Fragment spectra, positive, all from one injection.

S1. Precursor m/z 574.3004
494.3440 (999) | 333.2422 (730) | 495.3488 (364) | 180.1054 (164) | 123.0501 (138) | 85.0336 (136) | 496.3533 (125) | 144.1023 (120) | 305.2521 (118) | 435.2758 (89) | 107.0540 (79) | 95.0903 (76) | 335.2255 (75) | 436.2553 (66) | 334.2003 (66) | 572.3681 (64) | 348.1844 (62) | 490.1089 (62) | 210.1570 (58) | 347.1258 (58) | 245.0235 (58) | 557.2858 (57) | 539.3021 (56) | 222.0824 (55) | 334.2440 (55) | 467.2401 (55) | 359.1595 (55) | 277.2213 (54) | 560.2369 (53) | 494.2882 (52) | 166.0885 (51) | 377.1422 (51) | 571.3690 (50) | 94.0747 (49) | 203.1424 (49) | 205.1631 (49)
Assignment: Ion formula C28H48NO9S+; adduct and structure open. This scan alone may not settle the call. Retention 5.7 min.

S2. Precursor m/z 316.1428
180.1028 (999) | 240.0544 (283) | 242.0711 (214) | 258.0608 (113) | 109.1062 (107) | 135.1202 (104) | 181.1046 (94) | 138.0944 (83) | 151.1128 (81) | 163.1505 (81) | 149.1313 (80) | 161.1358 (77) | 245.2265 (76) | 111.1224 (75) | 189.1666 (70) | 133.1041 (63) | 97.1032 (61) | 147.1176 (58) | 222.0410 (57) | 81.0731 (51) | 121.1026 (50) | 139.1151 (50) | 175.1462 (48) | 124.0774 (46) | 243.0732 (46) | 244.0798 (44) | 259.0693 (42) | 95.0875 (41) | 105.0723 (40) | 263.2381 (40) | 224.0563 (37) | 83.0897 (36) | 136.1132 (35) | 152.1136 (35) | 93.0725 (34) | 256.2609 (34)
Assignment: Low-mass fragments fit 151.1128 C10H15O+, 147.1176 C11H15+. Retention 5.6 min.

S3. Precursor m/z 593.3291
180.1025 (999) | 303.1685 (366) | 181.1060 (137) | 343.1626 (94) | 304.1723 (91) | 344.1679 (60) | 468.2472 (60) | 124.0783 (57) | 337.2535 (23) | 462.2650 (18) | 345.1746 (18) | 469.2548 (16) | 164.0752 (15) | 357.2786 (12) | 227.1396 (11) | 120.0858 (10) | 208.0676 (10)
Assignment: [M+H]+ of C33H44N4O6; best candidate, uncertain: Urobilinogen, CCC1=C(C)C(Cc2[nH]c(Cc3[nH]c(CC4NC(=O)C(C)=C4CC)c(C)c3CCC(=O)O)c(CCC(=O)O)c2C)NC1=O. Likely class: Tetrapyrroles and derivatives. Retention 5.6 min.
Candidates for C33H44N4O6 [M+H]+, with the chance of each: Urobilinogen, CCC1=C(C)C(Cc2[nH]c(Cc3[nH]c(CC4NC(=O)C(C)=C4CC)c(C)c3CCC(=O)O)c(CCC(=O)O)c2C)NC1=O (65%); CCC1=C(C)C(Cc2[nH]c(Cc3[nH]c(CC4NC(=O)C(CC)=C4C)c(C)c3CCC(=O)O)c(CCC(=O)O)c2C)NC1=O (6%); other (29%)

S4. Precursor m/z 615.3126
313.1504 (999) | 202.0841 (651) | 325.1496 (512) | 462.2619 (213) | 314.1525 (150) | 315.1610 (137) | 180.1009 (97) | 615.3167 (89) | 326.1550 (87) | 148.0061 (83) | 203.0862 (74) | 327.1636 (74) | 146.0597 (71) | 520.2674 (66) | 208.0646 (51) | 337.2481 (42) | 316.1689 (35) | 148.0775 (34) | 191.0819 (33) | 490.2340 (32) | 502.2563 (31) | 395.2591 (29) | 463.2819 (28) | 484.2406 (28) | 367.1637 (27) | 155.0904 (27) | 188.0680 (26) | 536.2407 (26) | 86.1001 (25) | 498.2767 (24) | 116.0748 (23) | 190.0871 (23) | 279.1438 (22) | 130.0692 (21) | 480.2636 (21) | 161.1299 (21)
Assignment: [M+Na]+ of C33H44N4O6; best candidate, uncertain: Urobilinogen, CCC1=C(C)C(Cc2[nH]c(Cc3[nH]c(CC4NC(=O)C(C)=C4CC)c(C)c3CCC(=O)O)c(CCC(=O)O)c2C)NC1=O. Likely class: Tetrapyrroles and derivatives. Retention 5.6 min.
Candidates for C33H44N4O6 [M+Na]+, with the chance of each: Urobilinogen, CCC1=C(C)C(Cc2[nH]c(Cc3[nH]c(CC4NC(=O)C(C)=C4CC)c(C)c3CCC(=O)O)c(CCC(=O)O)c2C)NC1=O (54%); CCC1=C(C)C(Cc2[nH]c(Cc3[nH]c(CC4NC(=O)C(CC)=C4C)c(C)c3CCC(=O)O)c(CCC(=O)O)c2C)NC1=O (16%); other (30%)

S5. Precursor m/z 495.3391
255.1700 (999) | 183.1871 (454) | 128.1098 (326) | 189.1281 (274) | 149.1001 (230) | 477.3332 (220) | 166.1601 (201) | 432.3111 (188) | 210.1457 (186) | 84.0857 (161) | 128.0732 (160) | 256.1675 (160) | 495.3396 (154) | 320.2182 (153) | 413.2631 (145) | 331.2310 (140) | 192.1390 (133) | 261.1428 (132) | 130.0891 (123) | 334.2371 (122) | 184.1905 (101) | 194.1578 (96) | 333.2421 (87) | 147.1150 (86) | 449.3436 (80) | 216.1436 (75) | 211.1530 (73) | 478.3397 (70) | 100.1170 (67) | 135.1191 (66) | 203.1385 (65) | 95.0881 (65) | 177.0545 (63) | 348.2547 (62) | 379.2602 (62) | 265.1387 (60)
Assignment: Best ion formula, uncertain: C27H47N2O6+. This scan alone may not settle the call. Retention 5.5 min.

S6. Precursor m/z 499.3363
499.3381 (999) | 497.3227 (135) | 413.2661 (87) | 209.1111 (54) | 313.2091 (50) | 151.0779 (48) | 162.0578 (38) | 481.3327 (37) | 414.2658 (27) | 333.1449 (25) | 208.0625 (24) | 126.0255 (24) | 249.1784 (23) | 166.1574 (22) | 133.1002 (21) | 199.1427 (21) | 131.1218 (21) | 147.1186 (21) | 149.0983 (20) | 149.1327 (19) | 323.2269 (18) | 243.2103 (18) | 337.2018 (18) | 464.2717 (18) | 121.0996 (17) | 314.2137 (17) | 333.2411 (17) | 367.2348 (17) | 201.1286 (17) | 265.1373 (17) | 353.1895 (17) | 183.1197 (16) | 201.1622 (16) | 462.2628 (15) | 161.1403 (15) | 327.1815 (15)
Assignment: Low-mass fragments fit 161.1403 C6H17N4O+, 149.1327 C11H17+. Retention 5.5 min.

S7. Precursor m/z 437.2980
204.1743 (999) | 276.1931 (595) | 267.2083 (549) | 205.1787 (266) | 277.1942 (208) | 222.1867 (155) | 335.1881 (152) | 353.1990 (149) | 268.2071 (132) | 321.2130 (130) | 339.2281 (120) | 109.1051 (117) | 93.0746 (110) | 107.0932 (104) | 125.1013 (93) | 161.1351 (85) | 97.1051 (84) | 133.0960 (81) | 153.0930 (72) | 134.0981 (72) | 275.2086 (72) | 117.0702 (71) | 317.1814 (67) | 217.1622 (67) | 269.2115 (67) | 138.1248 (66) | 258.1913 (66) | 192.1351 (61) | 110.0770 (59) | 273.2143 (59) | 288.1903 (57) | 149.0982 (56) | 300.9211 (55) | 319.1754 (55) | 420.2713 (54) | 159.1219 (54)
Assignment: Best ion formula, uncertain: C24H41N2O5+. Retention 5.5 min.

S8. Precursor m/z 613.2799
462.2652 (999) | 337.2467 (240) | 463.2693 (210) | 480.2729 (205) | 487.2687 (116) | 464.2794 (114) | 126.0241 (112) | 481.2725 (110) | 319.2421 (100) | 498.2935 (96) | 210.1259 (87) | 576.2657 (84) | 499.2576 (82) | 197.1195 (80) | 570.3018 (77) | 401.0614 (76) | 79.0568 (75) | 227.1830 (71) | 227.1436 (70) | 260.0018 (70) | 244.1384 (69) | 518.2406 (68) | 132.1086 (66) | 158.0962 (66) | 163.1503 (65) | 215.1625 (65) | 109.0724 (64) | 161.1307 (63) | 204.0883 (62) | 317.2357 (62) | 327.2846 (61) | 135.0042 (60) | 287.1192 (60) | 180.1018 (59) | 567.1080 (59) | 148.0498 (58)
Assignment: Best ion formula, uncertain: C26H49N2O10S2+. Retention 5.5 min.
Candidates for C26H45NO10S2 [M+NH4]+, with the chance of each: 3-Sulfocholyltaurine, CC(CCC(=O)NCCS(=O)(=O)O)C1CCC2C3C(O)CC4CC(OS(=O)(=O)O)CCC4(C)C3CC(O)C12C (15%); CC(CCC(=O)NCCS(=O)(=O)O)C1CCC2C3C(OS(=O)(=O)O)CC4CC(O)CCC4(C)C3CC(O)C12C (8%); CC(CCC(=O)NCCS(=O)(=O)O)C1CCC2C3C(OS(=O)(=O)O)C(O)C4CC(O)CCC4(C)C3CCC12C (4%); other (73%)

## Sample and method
Sample origin: Mus musculus
MS platform: maXis 4G
Extract: methanol-water (7:3)
Treatment: phenylalanocholic, leucocholic and tyrosocholic acid gavage
Material: feces
Time: time point 3
Dataset: Bile acids gavage experiment
